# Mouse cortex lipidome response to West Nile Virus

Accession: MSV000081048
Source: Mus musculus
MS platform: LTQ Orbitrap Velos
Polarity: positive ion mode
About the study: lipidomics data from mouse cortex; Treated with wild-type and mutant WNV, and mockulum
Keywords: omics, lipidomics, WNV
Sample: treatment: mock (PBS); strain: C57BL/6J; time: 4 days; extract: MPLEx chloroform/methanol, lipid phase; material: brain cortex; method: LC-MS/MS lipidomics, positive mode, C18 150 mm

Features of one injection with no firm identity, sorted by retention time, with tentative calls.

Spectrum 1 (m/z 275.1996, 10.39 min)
133.056: 3
163.186: 4
177.152: 10
179.176: 22
191.137: 4
207.147: 3
219.126: 4
229.220: 9
231.210: 4 [C17H27+ loss of CO2]
247.168: 100 [C16H23O2+ loss of C2H4]
257.172: 18
257.985: 7
Interpretation: Ion formula probably C18H27O2+. Confidence 0.70.

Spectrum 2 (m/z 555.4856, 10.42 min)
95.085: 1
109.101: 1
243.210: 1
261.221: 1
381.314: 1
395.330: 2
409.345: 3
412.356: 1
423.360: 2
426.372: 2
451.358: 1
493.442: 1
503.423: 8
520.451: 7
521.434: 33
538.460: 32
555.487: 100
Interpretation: Ion formula probably C36H63N2O2+. A better scan would help confirm this.

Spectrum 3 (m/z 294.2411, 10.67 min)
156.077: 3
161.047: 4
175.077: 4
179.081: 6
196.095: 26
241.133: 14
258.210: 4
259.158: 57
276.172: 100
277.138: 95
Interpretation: Ion formula C18H32NO2+; adduct and structure open. A better scan would help confirm this. Some main peaks are unassigned, so the spectrum may be mixed.

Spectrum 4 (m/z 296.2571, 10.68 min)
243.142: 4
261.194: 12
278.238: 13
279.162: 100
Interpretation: Ion formula C18H34NO2+; adduct and structure open. A better scan would help confirm this. Some main peaks are unassigned, so the spectrum may be mixed.

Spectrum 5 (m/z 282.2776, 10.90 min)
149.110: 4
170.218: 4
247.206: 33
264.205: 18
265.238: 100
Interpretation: Ion formula C18H36NO+; adduct and structure open.

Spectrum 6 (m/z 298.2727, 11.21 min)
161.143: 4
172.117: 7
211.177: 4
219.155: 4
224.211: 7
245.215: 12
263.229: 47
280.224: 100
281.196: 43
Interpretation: Ion formula probably C18H36NO2+. Some main peaks are unassigned, so the spectrum may be mixed.

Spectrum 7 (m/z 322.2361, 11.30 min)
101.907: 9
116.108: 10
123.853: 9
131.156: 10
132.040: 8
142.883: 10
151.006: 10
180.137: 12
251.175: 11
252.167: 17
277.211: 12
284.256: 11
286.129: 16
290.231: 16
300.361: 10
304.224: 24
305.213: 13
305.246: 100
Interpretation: Ion formula probably C19H32NO3+.

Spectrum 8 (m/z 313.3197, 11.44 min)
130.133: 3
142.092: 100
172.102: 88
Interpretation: Ion formula C19H41N2O+; adduct and structure open. A better scan would help confirm this. Some main peaks are unassigned, so the spectrum may be mixed.

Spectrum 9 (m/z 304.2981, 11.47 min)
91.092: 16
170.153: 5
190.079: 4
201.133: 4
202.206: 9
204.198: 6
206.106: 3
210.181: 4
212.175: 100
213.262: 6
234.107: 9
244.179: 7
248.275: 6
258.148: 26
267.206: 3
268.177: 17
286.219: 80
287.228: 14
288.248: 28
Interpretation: Ion formula C21H38N+; adduct and structure open. A better scan would help confirm this.

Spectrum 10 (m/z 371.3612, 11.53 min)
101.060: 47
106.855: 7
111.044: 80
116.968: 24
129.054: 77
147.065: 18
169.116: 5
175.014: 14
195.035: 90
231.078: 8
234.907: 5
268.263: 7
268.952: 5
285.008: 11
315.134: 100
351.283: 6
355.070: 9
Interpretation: Low-mass fragments fit 147.065 C6H11O4+, 129.054 C6H9O3+, 111.044 C6H7O2+, 101.060 C5H9O2+.

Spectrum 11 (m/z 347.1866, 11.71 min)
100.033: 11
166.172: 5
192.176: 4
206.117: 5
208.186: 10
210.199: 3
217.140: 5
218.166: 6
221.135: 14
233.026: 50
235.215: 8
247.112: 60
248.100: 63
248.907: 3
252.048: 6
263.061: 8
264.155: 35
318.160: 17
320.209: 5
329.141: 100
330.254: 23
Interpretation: Ion formula C20H28ClN2O+; adduct and structure open. A better scan would help confirm this. Some main peaks are unassigned, so the spectrum may be mixed.

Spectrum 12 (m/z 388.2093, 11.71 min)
93.889: 5
105.033: 24 [C7H5O+]
112.948: 5
134.099: 5
163.075: 100 [C10H11O2+]
237.227: 5
316.740: 6
343.193: 6
Interpretation: Ion formula probably C22H30NO5+. Confidence 0.86.

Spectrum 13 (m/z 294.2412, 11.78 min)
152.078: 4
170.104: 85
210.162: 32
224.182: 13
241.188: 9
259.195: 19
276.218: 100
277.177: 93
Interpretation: Ion formula C18H32NO2+; adduct and structure open. A better scan would help confirm this. Some main peaks are unassigned, so the spectrum may be mixed.

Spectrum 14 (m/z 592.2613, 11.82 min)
91.054: 6 [C7H7+]
93.070: 7 [C7H9+]
95.085: 5 [C7H11+]
105.070: 6 [C8H9+]
107.085: 4 [C8H11+]
110.021: 9 [C3H5NNaO2+]
117.070: 4
119.085: 6 [C9H11+]
120.966: 52
131.085: 6 [C10H11+]
133.101: 4
145.101: 3
176.992: 4
195.002: 5 [C3H9NaO6P+]
207.997: 100 [C3H8NNaO6P+]
385.273: 21 [C25H37O3+]
407.255: 10
487.220: 4 [C25H37NaO6P+]
505.231: 11
Interpretation: Likely the lipid LPS 22:6 (C28H44NO9P, [M+Na]+). Confidence 0.78.

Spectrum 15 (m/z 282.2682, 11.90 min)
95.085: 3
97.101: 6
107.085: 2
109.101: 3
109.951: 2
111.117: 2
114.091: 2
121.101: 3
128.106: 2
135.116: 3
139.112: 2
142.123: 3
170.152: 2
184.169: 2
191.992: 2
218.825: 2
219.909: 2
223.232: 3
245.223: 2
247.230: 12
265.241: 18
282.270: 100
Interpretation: No annotation.

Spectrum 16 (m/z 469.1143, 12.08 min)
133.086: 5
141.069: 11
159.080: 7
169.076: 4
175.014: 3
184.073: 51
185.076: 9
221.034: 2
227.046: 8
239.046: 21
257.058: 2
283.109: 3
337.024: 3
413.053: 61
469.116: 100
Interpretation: Mass differences fit C4H8 to 413.053. Low-mass fragments fit 169.076 C11H9N2+, 141.069 C11H9+, 133.086 C6H13O3+.

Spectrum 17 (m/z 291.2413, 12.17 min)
128.953: 2
152.142: 1 [C10H18N+]
176.143: 1 [C12H18N+]
179.069: 1
206.072: 3
207.148: 2 [C12H19N2O+ loss of C6H12]
208.088: 6
246.221: 2 [C17H28N+ loss of CH3NO]
273.235: 1
274.134: 8
274.215: 28 [C18H28NO+ loss of NH3]
291.243: 100 [C18H31N2O+ (precursor)]
Interpretation: Ion formula C18H31N2O+; adduct and structure open. A better scan would help confirm this. Confidence 0.92.

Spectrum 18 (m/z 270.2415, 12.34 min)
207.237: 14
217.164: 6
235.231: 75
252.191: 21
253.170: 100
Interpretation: Ion formula C16H32NO2+; adduct and structure open. Some main peaks are unassigned, so the spectrum may be mixed.

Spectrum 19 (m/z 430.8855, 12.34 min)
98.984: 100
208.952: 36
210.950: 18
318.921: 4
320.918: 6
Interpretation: Likely inorganic or metal-containing ion. Confidence 0.80.

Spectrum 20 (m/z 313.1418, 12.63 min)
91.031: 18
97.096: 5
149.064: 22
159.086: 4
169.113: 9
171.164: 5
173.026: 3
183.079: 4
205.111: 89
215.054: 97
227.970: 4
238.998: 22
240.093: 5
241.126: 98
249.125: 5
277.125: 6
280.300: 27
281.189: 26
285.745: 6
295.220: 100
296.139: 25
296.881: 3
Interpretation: Ion formula probably C19H21O4+. The call may need more than this one scan. Some main peaks are unassigned, so the spectrum may be mixed.

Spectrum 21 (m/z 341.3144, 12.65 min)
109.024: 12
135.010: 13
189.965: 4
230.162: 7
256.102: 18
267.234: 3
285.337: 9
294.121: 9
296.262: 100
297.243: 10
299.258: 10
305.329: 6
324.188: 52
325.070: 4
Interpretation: Ion formula probably C20H41N2O2+. A better scan would help confirm this. Some main peaks are unassigned, so the spectrum may be mixed.

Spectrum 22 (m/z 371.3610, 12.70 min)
101.059: 23 [C5H9O2+]
111.044: 36 [C6H7O2+]
116.968: 10
129.054: 24
195.035: 28
268.262: 100 [C17H34NO+]
285.008: 6
Interpretation: Ion formula probably C22H47N2O2+. Confidence 0.71.
Ranked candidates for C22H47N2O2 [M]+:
CCCCCCCCCCCCCC(=O)NCCC[N+](C)(C)CCCO (in silico) (0.13)
CCCCCCCCCCCCCC(=O)NCCC[N+](C)(C)CC(C)O (in silico) (0.03)
none of these (0.84)
